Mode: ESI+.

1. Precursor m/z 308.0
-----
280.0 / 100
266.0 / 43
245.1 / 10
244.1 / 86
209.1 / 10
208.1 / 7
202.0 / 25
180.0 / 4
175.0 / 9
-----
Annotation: Reads as inorganic or metal-containing ion. A better scan would help confirm this. (p = 0.78). It comes off at 179 s. CE 35.

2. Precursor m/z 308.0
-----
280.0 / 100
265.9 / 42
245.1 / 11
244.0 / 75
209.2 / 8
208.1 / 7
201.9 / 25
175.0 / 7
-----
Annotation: Reads as inorganic or metal-containing ion. A better scan would help confirm this. (p = 0.78). It comes off at 189 s. CE 35.

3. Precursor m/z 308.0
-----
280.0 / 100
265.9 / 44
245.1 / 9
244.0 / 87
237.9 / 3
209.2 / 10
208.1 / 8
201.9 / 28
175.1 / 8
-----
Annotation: Reads as inorganic or metal-containing ion. A better scan would help confirm this. (p = 0.78). It comes off at 195 s. CE 35.

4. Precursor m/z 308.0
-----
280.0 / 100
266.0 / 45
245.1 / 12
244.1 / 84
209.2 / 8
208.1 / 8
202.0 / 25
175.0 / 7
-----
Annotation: Reads as inorganic or metal-containing ion. A better scan would help confirm this. (p = 0.78). It comes off at 170 s. CE 35.

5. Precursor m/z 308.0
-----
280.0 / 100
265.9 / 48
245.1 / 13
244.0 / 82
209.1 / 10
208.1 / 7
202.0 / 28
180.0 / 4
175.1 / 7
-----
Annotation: Reads as inorganic or metal-containing ion. A better scan would help confirm this. (p = 0.78). It comes off at 181 s. CE 35.

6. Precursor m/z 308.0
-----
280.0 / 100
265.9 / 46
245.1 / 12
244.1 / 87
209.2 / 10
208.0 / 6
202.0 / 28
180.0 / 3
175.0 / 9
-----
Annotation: Reads as inorganic or metal-containing ion. A better scan would help confirm this. (p = 0.78). It comes off at 173 s. CE 35.

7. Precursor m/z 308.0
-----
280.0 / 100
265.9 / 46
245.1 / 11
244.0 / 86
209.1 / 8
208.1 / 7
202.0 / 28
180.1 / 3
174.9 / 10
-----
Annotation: Reads as inorganic or metal-containing ion. A better scan would help confirm this. (p = 0.78). It comes off at 172 s. CE 35.

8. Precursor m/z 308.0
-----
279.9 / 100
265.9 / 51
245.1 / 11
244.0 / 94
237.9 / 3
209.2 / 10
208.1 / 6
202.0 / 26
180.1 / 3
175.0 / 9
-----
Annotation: Reads as inorganic or metal-containing ion. A better scan would help confirm this. (p = 0.78). It comes off at 182 s. CE 35.

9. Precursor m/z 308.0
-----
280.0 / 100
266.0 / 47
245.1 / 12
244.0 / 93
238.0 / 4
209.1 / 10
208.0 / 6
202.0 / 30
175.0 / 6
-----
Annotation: Reads as inorganic or metal-containing ion. A better scan would help confirm this. (p = 0.78). It comes off at 193 s. CE 35.

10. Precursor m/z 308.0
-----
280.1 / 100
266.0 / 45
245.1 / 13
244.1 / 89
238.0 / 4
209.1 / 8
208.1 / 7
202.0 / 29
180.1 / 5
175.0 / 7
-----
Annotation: Reads as inorganic or metal-containing ion. A better scan would help confirm this. (p = 0.78). It comes off at 199 s. CE 35.

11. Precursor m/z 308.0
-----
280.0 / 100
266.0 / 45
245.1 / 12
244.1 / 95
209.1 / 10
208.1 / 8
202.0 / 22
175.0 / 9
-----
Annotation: Reads as metal adduct ion. (p = 0.55). It comes off at 175 s. CE 35.

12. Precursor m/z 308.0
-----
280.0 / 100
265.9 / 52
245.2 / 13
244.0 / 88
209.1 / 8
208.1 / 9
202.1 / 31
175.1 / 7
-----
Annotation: Reads as inorganic or metal-containing ion. A better scan would help confirm this. (p = 0.78). It comes off at 176 s. CE 35.

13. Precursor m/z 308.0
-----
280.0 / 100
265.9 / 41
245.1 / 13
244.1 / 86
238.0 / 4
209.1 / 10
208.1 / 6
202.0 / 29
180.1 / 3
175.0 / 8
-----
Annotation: Reads as inorganic or metal-containing ion. A better scan would help confirm this. (p = 0.78). It comes off at 204 s. CE 35.

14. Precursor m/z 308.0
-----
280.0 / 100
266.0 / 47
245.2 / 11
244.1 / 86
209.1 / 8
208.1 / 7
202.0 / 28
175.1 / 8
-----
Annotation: Reads as inorganic or metal-containing ion. A better scan would help confirm this. (p = 0.78). It comes off at 207 s. CE 35.

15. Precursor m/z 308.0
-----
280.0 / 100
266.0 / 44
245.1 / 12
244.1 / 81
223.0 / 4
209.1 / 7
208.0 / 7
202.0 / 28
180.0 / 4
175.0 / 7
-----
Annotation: Reads as inorganic or metal-containing ion. A better scan would help confirm this. (p = 0.78). It comes off at 202 s. CE 35.

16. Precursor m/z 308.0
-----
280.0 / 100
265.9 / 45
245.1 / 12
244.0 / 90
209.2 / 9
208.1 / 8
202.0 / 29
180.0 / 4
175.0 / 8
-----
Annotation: Reads as inorganic or metal-containing ion. A better scan would help confirm this. (p = 0.78). It comes off at 187 s. CE 35.

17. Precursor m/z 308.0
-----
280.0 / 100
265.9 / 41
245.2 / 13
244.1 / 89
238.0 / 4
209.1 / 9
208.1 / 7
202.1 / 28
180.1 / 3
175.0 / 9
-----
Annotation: Reads as inorganic or metal-containing ion. A better scan would help confirm this. (p = 0.78). It comes off at 201 s. CE 35.

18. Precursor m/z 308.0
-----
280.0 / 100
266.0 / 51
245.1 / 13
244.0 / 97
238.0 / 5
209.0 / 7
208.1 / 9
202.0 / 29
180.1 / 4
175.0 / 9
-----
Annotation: Reads as inorganic or metal-containing ion. A better scan would help confirm this. (p = 0.78). It comes off at 190 s. CE 35.

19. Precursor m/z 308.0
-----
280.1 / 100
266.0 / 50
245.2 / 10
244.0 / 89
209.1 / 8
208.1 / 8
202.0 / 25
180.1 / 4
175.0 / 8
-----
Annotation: Reads as inorganic or metal-containing ion. A better scan would help confirm this. (p = 0.78). It comes off at 198 s. CE 35.

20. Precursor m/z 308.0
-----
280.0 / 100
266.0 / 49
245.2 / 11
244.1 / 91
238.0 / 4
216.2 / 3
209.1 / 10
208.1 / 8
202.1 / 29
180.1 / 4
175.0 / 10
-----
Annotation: Reads as inorganic or metal-containing ion. A better scan would help confirm this. (p = 0.78). It comes off at 178 s. CE 35.

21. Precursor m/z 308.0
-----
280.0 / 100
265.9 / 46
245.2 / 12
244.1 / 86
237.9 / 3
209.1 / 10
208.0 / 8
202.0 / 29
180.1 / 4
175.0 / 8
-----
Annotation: Reads as inorganic or metal-containing ion. A better scan would help confirm this. (p = 0.78). It comes off at 169 s. CE 35.

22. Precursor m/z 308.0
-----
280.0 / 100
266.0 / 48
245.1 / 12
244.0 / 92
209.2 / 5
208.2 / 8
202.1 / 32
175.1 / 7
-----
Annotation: Reads as inorganic or metal-containing ion. A better scan would help confirm this. (p = 0.78). It comes off at 186 s. CE 35.

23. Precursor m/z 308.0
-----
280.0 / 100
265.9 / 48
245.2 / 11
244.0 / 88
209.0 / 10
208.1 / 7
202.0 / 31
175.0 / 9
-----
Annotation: Reads as inorganic or metal-containing ion. A better scan would help confirm this. (p = 0.78). It comes off at 205 s. CE 35.

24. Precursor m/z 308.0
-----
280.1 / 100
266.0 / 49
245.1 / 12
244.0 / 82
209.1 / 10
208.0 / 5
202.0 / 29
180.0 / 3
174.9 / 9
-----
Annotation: Reads as inorganic or metal-containing ion. A better scan would help confirm this. (p = 0.78). It comes off at 192 s. CE 35.

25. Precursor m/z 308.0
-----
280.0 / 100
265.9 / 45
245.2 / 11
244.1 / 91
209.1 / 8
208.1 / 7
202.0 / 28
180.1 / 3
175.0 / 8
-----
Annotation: Reads as inorganic or metal-containing ion. A better scan would help confirm this. (p = 0.78). It comes off at 196 s. CE 35.

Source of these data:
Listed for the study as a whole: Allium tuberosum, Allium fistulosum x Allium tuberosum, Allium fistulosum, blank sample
Instrument: LTQ-FT (Thermo Fisher Scientific)
Sample: tissue: leaf; cultivar: Nakamidori; organism: Allium fistulosum x Allium tuberosum
Title: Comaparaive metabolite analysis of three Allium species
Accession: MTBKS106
